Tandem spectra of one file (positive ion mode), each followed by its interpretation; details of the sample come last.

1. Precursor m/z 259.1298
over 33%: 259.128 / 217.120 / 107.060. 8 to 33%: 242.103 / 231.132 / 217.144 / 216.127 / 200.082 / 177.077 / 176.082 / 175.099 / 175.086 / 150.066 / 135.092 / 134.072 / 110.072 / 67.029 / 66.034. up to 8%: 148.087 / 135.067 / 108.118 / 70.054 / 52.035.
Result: Mass differences fit NH3 to 242.103, C2H2O to 217.120. Candidate ion formulas, none certain: C12H15N6O+ (81% of fragment height). If C12H15N6O+: assigned ions: 242.103 C12H12N5O+, 217.120 C10H13N6+, 200.082 C11H10N3O+, 177.077 C8H9N4O+, 176.082 C9H10N3O+, 175.099 C9H11N4+, 150.066 C7H8N3O+, 148.087 C8H10N3+, 135.092 C8H11N2+, 135.067 C6H7N4+, 134.072 C7H8N3+, 110.072 C5H8N3+, 107.060 C6H7N2+, 67.029 C3H3N2+, 66.034 C4H4N+. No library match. RT = 11.7 min

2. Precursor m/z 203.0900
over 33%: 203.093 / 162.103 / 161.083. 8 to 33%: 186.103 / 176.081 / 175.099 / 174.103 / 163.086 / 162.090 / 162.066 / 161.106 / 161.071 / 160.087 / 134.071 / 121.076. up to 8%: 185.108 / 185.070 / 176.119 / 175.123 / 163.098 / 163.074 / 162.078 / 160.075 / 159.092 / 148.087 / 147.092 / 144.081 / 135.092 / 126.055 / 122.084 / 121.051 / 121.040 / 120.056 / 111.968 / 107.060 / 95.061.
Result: By mass alone: 148.087 C8H10N3+, 135.092 C8H11N2+, 134.071 C7H8N3+, 126.055 C6H8NO2+, 121.076 C7H9N2+, 121.051 C5H5N4+, 107.060 C6H7N2+, 95.061 C5H7N2+. No formula scored well. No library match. RT = 11.7 min

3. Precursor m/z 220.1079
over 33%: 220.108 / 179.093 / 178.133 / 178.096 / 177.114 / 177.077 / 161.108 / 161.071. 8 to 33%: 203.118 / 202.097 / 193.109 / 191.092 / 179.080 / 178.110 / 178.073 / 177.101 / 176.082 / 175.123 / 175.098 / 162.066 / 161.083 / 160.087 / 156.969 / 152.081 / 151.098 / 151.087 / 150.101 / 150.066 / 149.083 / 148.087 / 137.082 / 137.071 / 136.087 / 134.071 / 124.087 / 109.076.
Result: Tentative composition C11H14N3O2+. This ion alone may not settle the call. RT = 11.8 min

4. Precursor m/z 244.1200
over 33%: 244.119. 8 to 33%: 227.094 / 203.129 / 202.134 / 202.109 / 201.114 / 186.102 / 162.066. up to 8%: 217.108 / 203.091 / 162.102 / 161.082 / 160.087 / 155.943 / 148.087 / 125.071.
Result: Mass differences fit NH3 to 227.094, HCN to 217.108, C2H2O to 202.109, HNCO to 201.114. By mass alone: 161.082 C8H9N4+, 160.087 C9H10N3+, 125.071 C6H9N2O+. No formula scored well. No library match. RT = 11.8 min

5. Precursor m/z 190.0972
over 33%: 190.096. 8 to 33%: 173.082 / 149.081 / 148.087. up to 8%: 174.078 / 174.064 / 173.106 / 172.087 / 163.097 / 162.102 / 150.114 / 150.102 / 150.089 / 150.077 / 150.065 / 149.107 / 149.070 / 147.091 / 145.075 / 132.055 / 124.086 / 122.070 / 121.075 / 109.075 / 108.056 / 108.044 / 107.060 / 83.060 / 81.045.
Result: Mass differences fit H2O to 172.087, CO to 162.102, C2H2O to 148.087, HNCO to 147.091. By mass alone: 174.078 C8H8N5+, 172.087 C10H10N3+, 162.102 C9H12N3+, 148.087 C8H10N3+, 121.075 C7H9N2+, 108.056 C5H6N3+, 107.060 C6H7N2+, 83.060 C4H7N2+. No formula scored well. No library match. RT = 11.8 min

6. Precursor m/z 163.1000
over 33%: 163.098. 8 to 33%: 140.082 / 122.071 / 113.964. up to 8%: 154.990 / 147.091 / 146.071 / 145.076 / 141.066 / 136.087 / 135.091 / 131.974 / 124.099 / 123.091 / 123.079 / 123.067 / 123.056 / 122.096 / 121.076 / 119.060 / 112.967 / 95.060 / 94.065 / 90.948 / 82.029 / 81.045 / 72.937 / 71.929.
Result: No formula scored well. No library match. RT = 11.8 min

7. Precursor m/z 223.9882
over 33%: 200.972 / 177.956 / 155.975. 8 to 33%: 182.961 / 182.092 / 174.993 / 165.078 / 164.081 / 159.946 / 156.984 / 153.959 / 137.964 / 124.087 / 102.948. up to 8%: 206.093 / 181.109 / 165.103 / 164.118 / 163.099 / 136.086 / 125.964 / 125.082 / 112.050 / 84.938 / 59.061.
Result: Likely inorganic or metal-containing ion. Confidence 0.80. RT = 11.8 min

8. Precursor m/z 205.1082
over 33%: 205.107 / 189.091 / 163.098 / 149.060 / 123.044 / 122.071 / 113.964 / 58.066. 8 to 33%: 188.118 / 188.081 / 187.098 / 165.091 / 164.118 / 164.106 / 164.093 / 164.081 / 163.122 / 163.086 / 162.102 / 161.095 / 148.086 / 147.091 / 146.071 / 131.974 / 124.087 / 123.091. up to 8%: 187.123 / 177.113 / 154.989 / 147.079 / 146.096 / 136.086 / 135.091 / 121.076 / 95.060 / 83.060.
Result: Tentative composition C10H13N4O+. This ion alone may not settle the call. Confidence 0.82. RT = 11.8 min.
Peaks: 58.066 = C3H8N+ | 83.060 = C4H7N2+ | 95.060 = C5H7N2+ | 121.076 = C7H9N2+ (C3H4N2O lost) | 122.071 = C6H8N3+ (C4H5NO lost) | 123.091 = C7H11N2+ (C3H2N2O lost) | 124.087 = C6H10N3+ (C4H3NO lost) | 135.091 = C8H11N2+ (C2H2N2O lost) | 136.086 = C7H10N3+ (C3H3NO lost) | 146.071 = C8H8N3+ (C2H5NO lost) | 147.091 = C9H11N2+ (CH2N2O lost) | 161.095 = C9H11N3+• | 162.102 = C9H12N3+ (HNCO lost) | 163.086 = C9H11N2O+ (CH2N2 lost) | 163.098 = C8H11N4+ (C2H2O lost) | 164.081 = C8H10N3O+ (C2H3N lost) | 164.106 = C8H12N4+• | 165.091 = C8H11N3O+• | 187.098 = C10H11N4+ (H2O lost) | 189.091 = C10H11N3O+• | 205.107 = precursor

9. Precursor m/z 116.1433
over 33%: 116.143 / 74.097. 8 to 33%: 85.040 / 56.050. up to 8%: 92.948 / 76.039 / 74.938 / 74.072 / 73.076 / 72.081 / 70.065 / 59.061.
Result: C7H18N+; most likely C7H17N as [M+H]+. No structure assigned. RT = 11.8 min

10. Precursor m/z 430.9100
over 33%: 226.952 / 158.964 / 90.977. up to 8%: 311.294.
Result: Likely inorganic or metal-containing ion. Confidence 0.80. RT = 11.8 min

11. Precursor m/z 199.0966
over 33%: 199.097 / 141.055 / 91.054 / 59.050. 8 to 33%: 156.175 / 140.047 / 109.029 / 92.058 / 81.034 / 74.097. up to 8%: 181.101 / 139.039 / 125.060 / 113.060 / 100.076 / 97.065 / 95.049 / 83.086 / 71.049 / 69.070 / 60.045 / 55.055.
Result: C10H15O4+; most likely C10H14O4 as [M+H]+. No structure assigned. Confidence 0.78. RT = 11.8 min.
Peaks: 55.055 = C4H7+ | 59.050 = C3H7O+ | 71.049 = C4H7O+ | 81.034 = C5H5O+ | 83.086 = C6H11+ | 91.054 = C7H7+ | 95.049 = C6H7O+ | 97.065 = C6H9O+ | 109.029 = C6H5O2+ (C4H10O2 lost) | 113.060 = C6H9O2+ (C4H6O2 lost) | 125.060 = C7H9O2+ (C3H6O2 lost) | 139.039 = C7H7O3+ (C3H8O lost) | 140.047 = C7H8O3+• | 141.055 = C7H9O3+ (C3H6O lost) | 199.097 = precursor

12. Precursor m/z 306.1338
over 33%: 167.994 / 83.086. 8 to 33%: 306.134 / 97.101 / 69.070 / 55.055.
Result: Tentative composition C17H24NS2+. Confidence 0.51. RT = 11.8 min.
Peaks: 55.055 = C4H7+ | 69.070 = C5H9+ | 83.086 = C6H11+ | 97.101 = C7H13+ | 167.994 = C7H6NS2+ | 306.134 = precursor

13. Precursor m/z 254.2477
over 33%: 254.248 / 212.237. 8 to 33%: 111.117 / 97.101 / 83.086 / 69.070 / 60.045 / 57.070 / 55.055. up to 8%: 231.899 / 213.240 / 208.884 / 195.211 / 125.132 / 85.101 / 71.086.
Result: C16H32NO+; most likely C16H31NO as [M+H]+. No structure assigned. Confidence 0.82. RT = 11.8 min.
Peaks: 55.055 = C4H7+ | 57.070 = C4H9+ | 60.045 = C2H6NO+ | 69.070 = C5H9+ | 71.086 = C5H11+ | 83.086 = C6H11+ | 85.101 = C6H13+ | 97.101 = C7H13+ | 111.117 = C8H15+ | 125.132 = C9H17+ | 195.211 = C14H27+ (C2H5NO lost) | 212.237 = C14H30N+ (C2H2O lost) | 254.248 = precursor

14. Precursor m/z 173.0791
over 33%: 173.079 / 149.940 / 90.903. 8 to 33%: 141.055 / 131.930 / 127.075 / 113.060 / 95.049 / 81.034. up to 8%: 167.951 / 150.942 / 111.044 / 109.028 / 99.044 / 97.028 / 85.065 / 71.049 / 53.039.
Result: Likely inorganic or metal-containing ion. A better scan would help confirm this. Confidence 0.69. RT = 11.8 min

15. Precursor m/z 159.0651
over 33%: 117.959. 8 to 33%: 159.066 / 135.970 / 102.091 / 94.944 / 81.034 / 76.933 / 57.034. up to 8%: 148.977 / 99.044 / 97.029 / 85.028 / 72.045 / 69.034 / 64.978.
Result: Tentative composition C7H11O4+. A better scan would help confirm this. Some main peaks are unassigned, so the spectrum may be mixed. RT = 11.9 min

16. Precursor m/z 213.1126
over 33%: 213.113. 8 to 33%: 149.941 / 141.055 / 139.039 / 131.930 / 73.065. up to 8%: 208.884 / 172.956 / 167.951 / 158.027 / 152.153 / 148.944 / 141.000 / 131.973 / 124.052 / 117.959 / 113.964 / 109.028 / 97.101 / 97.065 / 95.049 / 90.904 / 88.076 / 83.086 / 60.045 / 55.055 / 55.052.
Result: Composition C11H17O4+; not identified further. A better scan would help confirm this. RT = 11.9 min

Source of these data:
Source: Homo sapiens
Instrument: Q Exactive
Preparation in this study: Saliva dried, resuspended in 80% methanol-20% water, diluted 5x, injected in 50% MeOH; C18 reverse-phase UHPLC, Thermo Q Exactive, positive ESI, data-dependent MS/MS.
Time: 12:00 h
Extract: 80% methanol
Material: saliva
Study: SEED - Saliva Dataset
MassIVE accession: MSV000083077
